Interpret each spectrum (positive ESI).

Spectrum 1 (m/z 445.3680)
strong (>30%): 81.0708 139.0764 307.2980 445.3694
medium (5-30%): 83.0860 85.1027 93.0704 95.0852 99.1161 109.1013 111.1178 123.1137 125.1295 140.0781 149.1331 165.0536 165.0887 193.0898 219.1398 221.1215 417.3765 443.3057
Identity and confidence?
The ion is C29H49O3+. This scan alone may not settle the call. RT = 13.8 min.
Candidates for C29H48O3 [M+H]+, with the chance of each: Fruticoside A, C=C(CCC(CO)C1CCC2C3=CCC4C(C)C(O)C(O)CC4(C)C3CCC21C)C(C)C (13%); none of these (87%)
Peaks: 81.0708: C6H9+; 83.0860: C6H11+; 93.0704: C7H9+; 95.0852: C7H11+; 99.1161: C7H15+; 109.1013: C8H13+; 111.1178: C8H15+; 139.0764: C8H11O2+; 149.1331: C11H17+; 445.3694: precursor

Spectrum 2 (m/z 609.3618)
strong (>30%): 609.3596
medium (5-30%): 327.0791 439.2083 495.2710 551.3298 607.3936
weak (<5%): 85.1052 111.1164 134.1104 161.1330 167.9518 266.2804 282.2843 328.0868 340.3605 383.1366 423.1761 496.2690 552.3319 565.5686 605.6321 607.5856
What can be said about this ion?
By mass alone: 161.1330 C12H17+, 111.1164 C8H15+. RT = 13.7 min

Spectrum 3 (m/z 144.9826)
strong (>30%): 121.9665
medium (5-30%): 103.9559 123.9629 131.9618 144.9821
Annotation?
Reads as inorganic or metal-containing ion. RT = 13.8 min

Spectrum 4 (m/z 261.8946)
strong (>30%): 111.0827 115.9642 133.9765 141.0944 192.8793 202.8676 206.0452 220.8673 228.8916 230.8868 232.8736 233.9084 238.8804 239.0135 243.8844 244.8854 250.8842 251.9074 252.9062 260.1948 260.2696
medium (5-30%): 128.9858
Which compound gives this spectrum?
Reads as inorganic or metal-containing ion. RT = 14.1 min

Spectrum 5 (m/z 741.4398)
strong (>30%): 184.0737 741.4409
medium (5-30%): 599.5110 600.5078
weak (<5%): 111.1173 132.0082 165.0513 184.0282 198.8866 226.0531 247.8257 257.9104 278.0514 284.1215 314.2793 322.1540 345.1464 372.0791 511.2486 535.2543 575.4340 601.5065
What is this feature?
Reads as siloxane background ion. This scan alone may not settle the call. RT = 14.0 min

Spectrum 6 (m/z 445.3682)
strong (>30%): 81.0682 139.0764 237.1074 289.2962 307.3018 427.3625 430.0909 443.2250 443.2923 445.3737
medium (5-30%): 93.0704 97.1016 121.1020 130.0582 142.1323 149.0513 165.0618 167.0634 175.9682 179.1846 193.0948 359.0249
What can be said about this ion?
By mass alone: 139.0764 C8H11O2+, 121.1020 C9H13+, 97.1016 C7H13+, 93.0704 C7H9+. RT = 13.8 min

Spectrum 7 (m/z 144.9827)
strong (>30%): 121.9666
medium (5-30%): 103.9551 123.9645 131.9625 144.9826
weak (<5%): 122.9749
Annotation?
Reads as inorganic or metal-containing ion. RT = 13.8 min

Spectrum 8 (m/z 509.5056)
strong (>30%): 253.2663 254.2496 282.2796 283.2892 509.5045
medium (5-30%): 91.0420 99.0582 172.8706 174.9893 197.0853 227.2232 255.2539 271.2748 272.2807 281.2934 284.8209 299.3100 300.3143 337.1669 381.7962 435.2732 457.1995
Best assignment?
Ion formula probably C32H65N2O2+. This scan alone may not settle the call. RT = 13.6 min

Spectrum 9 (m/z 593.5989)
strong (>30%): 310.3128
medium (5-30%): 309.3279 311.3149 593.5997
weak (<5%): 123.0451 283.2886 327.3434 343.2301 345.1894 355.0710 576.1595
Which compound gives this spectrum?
The ion is C38H77N2O2+. This scan alone may not settle the call. RT = 13.7 min

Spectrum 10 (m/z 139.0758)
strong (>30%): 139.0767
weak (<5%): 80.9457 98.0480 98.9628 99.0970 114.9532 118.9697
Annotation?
Ion formula probably C8H11O2+. RT = 14.1 min

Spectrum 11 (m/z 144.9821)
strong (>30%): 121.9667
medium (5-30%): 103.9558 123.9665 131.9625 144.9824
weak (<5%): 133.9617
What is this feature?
Reads as inorganic or metal-containing ion. RT = 13.8 min

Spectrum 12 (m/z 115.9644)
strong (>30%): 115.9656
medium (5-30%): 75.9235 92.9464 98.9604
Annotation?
Reads as inorganic or metal-containing ion. This scan alone may not settle the call. RT = 14.1 min

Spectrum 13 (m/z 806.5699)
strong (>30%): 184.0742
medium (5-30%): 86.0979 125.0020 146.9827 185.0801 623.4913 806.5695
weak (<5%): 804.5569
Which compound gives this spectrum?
Tentatively the lipid PC 38:6 (C46H80NO8P, [M+H]+). This scan alone may not settle the call. RT = 14.0 min.
Peaks: 184.0742: C5H15NO4P+; 806.5695: precursor

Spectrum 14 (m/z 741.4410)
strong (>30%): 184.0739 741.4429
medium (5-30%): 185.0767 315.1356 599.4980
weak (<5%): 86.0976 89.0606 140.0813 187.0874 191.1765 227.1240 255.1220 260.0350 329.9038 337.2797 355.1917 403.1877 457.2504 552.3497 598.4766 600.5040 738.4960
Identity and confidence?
Reads as siloxane background ion. This scan alone may not settle the call. RT = 13.9 min

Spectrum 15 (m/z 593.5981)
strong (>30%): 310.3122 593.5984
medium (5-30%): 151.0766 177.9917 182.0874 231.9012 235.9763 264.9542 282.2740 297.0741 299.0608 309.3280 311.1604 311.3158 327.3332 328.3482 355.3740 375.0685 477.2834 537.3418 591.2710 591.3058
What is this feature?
Tentatively CCCCCCCCCCCCCCCCCC(=O)NCCNC(=O)CCCCCCCCCCCCCCCCC or a related isomer (C38H76N2O2, [M+H]+). RT = 13.6 min.
Candidates for C38H76N2O2 [M+H]+, with the chance of each: CCCCCCCCCCCCCCCCCC(=O)NCCNC(=O)CCCCCCCCCCCCCCCCC (50%); CC(C)CCCCCCCCCCCCCCC(=O)NCCNC(=O)CCCCCCCCCCCCCCC(C)C (6%); none of these (44%)
Peaks: 151.0766: C9H11O2+; 309.3280: C20H41N2+; 310.3122: C20H40NO+; 593.5984: precursor

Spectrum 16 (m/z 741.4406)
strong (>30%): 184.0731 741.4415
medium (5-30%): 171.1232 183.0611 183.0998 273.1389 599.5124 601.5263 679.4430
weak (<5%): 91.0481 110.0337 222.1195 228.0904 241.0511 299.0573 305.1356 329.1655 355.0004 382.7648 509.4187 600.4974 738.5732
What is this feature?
Reads as siloxane background ion. This scan alone may not settle the call. RT = 14.0 min

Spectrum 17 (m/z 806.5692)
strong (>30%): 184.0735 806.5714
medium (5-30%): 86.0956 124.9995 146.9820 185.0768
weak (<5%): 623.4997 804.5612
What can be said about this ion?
C46H81NO8P+; most likely C46H80NO8P as [M+H]+. No structure assigned. Likely class: Glycerophospholipids. This scan alone may not settle the call. RT = 14.0 min.
Peaks: 86.0956: C5H12N+; 124.9995: C2H6O4P+; 184.0735: C5H15NO4P+; 806.5714: precursor

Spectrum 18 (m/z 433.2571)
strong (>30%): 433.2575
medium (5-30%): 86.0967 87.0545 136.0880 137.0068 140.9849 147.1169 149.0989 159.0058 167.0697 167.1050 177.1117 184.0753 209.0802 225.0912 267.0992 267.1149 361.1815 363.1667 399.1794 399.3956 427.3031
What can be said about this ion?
By mass alone: 147.1169 C11H15+, 86.0967 C5H12N+. RT = 13.8 min

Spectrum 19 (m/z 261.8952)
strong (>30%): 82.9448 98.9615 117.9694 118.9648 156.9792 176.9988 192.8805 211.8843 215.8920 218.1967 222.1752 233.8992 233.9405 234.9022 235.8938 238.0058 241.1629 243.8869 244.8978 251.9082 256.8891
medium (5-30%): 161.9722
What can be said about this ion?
Reads as inorganic or metal-containing ion. RT = 14.1 min

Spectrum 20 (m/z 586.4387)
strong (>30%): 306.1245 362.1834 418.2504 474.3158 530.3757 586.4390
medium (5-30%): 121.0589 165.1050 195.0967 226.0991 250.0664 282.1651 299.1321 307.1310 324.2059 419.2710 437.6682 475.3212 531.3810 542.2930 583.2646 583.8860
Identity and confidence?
C36H61NO3P+; most likely C36H60NO3P as [M+H]+. No structure assigned. Likely class: Benzene and substituted derivatives. RT = 13.8 min.
Candidates for C36H60NO3P [M+H]+, with the chance of each: CCCCN(CCCC)P(=O)(Oc1ccc(C(C)(C)C)cc1C(C)(C)C)Oc1ccc(C(C)(C)C)cc1C(C)(C)C (in silico) (11%); CC(C)(C)c1cc(C(C)(C)C)c(OP(N)(=O)Oc2c(C(C)(C)C)cc(C(C)(C)C)cc2C(C)(C)C)c(C(C)(C)C)c1 (in silico) (3%); none of these (86%)
Peaks: 306.1245: C16H21NO3P+; 418.2504: C24H37NO3P+; 419.2710: C25H40O3P+; 474.3158: C28H45NO3P+; 530.3757: C32H53NO3P+ (loss of C4H8); 586.4390: precursor

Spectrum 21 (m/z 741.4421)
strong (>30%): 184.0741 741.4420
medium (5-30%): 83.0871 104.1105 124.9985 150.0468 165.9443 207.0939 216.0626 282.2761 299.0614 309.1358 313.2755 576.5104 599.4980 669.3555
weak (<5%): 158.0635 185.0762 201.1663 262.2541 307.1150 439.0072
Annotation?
Reads as siloxane background ion. This scan alone may not settle the call. RT = 13.9 min

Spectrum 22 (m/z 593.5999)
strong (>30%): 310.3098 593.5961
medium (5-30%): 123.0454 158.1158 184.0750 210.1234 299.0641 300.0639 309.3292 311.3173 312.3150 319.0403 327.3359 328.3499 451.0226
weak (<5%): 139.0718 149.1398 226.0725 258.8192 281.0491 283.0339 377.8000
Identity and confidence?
Tentatively CCCCCCCCCCCCCCCCCC(=O)NCCNC(=O)CCCCCCCCCCCCCCCCC or a related isomer (C38H76N2O2, [M+H]+). Likely class: Fatty Acyls. RT = 13.7 min.
Candidates for C38H76N2O2 [M+H]+, with the chance of each: CCCCCCCCCCCCCCCCCC(=O)NCCNC(=O)CCCCCCCCCCCCCCCCC (57%); none of these (43%)
Peaks: 310.3098: C20H40NO+; 327.3359: C20H43N2O+; 593.5961: precursor

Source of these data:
Source: Homo sapiens
Mass spectrometer: maXis 4G
Preparation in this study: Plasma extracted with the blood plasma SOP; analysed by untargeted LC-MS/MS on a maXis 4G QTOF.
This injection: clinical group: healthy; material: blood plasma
Data set: Nobel twin study blood plasma
